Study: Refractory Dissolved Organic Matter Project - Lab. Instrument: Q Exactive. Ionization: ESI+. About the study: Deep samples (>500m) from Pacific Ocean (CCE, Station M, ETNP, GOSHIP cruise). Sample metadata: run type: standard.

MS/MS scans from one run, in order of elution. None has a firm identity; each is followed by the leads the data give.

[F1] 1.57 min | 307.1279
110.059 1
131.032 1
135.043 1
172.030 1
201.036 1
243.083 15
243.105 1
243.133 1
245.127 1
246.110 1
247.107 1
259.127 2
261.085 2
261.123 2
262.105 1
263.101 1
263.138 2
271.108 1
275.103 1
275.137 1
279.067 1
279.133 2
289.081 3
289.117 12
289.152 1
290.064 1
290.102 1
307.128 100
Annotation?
Ion formula probably C15H19N2O5+. A better scan would help confirm this.

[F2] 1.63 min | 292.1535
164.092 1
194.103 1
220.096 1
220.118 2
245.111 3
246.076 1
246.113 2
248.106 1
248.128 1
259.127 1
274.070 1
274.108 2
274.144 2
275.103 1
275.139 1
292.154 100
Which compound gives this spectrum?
Ion formula probably C16H22NO4+. A better scan would help confirm this.

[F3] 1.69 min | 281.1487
136.075 1 "C8H10NO+"
195.075 1
207.112 1
219.112 1
219.148 1
221.091 1
235.108 1
237.123 1
245.127 2 "C14H17N2O2+ (loss of 2 H2O)"
249.087 1
253.119 1
263.066 1
263.102 4
263.138 14 "C14H19N2O3+ (loss of H2O)"
264.086 1
281.150 100 "C14H21N2O4+ precursor"
Which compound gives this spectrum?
Ion formula probably C14H21N2O4+. This ion alone may not settle the call.

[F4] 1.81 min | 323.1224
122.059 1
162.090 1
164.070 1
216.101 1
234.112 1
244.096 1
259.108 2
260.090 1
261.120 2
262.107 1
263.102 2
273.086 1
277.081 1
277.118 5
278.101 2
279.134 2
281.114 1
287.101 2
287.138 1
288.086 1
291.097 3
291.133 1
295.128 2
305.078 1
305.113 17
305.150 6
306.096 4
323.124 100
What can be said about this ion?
Mass differences fit NH3 to 306.096, CH4O to 291.097, 2 H2O to 287.101, CH2O2 to 277.118. Small ions: 122.059 C7H8NO+. Formula: undetermined. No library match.

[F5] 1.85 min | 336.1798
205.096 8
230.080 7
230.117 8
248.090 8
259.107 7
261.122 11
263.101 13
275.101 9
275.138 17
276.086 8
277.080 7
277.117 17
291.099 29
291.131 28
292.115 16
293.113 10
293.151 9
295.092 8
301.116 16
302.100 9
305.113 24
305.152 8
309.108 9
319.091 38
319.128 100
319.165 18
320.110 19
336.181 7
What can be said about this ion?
Ion formula probably C18H26NO5+. This spectrum alone may not be enough to confirm it. Much of the strong signal is not assigned to this ion.

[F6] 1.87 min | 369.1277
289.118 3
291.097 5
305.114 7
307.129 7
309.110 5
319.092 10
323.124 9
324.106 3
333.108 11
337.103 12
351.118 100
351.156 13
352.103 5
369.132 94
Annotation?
Formula: undetermined. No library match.

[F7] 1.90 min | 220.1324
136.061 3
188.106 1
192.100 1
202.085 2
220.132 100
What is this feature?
Composition C13H18NO2+; not identified further. A better scan would help confirm this.

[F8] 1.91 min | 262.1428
216.137 1 "C14H18NO+ (loss of CH2O2)"
234.039 1
244.093 1
244.131 1 "C15H18NO2+ (loss of H2O)"
262.142 100 "C15H20NO3+ precursor"
What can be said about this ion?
Ion formula probably C15H20NO3+.

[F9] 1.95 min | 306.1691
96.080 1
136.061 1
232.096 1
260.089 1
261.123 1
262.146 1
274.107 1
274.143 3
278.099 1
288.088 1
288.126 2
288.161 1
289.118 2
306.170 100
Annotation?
Ion formula probably C17H24NO4+. A better scan would help confirm this.

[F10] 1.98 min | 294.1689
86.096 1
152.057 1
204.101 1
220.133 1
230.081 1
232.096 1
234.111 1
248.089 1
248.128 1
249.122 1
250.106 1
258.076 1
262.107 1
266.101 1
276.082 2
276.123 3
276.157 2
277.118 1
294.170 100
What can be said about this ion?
Likely metal adduct ion. A better scan would help confirm this.

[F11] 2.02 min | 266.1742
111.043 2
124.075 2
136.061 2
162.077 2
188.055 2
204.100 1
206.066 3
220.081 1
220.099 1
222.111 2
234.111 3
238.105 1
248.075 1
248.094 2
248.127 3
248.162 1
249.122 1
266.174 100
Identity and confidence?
Ion formula probably C15H24NO3+. This spectrum alone may not be enough to confirm it.

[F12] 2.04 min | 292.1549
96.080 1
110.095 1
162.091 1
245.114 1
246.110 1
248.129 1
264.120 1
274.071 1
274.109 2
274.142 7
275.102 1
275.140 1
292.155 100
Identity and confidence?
Small ions: 110.095 C7H12N+, 96.080 C6H10N+. Formula: undetermined. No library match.

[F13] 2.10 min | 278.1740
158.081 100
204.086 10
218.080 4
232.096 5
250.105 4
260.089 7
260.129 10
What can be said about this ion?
Small ions: 158.081 C7H12NO3+. Tentative formulas, best first: C16H24NO3+, score 0.45. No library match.

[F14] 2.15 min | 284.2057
89.059 40 "C4H9O2+"
107.070 3
133.085 61 "C6H13O3+"
151.096 10 "C6H15O4+"
177.111 13
195.122 7 "C8H19O5+ (loss of C4H11NO)"
220.096 3
238.105 4
239.148 100 "C10H23O6+ (loss of C2H7N)"
266.064 3
266.099 7
266.136 6
266.174 11
What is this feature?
Tentatively 3,6,9,12,15-Pentaoxaheptadecan-1-ol, CCOCCOCCOCCOCCOCCO (C12H26O6, [M+NH4]+).
Possible structures for C12H26O6 [M+NH4]+ (probability): 3,6,9,12,15-Pentaoxaheptadecan-1-ol, CCOCCOCCOCCOCCOCCO: 0.52; not listed: 0.48

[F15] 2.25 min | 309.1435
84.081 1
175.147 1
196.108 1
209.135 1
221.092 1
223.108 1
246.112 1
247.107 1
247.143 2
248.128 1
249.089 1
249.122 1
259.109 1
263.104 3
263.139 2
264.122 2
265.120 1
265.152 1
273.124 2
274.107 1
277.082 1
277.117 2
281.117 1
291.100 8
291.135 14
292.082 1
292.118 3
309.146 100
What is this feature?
Mass differences fit CH4O to 277.117, CH3NO to 264.122, C2H4O2 to 249.122. Small ions: 84.081 C5H10N+. Formula: undetermined. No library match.

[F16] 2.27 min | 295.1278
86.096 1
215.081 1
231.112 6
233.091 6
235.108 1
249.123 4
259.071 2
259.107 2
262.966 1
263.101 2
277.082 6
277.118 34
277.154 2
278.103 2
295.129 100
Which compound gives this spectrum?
Mass differences fit CH2O2 to 249.123, CH2O2 + H2O to 231.112. Formula: undetermined. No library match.

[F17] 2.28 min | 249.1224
203.118 1
205.133 1 "C12H17N2O+ (loss of CO2)"
217.096 1 "C12H13N2O2+ (loss of CH4O)"
221.092 1
221.127 1 "C12H17N2O2+ (loss of CO)"
231.079 1
231.112 5 "C13H15N2O2+ (loss of H2O)"
231.147 3
249.122 100 "C13H17N2O3+ precursor"
Identity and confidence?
C13H17N2O3+; most likely C13H16N2O3 as [M+H]+. No structure assigned.

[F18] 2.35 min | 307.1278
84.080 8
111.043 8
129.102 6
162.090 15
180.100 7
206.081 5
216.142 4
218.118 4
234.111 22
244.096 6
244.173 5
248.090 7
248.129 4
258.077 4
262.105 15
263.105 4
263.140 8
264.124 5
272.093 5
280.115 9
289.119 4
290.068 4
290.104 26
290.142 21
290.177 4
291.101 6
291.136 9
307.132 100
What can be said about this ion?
Mass differences fit CH3NO to 262.105. Small ions: 129.102 C6H13N2O+, 111.043 C6H7O2+, 84.080 C5H10N+. Formula: undetermined. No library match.

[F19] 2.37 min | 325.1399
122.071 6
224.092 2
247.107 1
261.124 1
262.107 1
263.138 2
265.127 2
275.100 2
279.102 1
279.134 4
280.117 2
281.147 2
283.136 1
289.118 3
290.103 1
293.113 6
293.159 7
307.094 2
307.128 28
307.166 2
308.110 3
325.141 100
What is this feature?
Mass differences fit H2O to 307.128, CH4O to 293.113, 2 H2O to 289.118, CH2O2 to 279.134. Tentative formulas, best first: C13H26O7P+, score 0.63; C16H17N6O2+, score 0.37. The first would be C13H25O7P as [M+H]+. Assuming C13H26O7P+: main product ions: 307.128 C13H24O6P+, 293.113 C12H22O6P+, 289.118 C13H22O5P+, 279.134 C12H24O5P+, 263.138 C12H24O4P+, 261.124 C12H22O4P+. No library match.
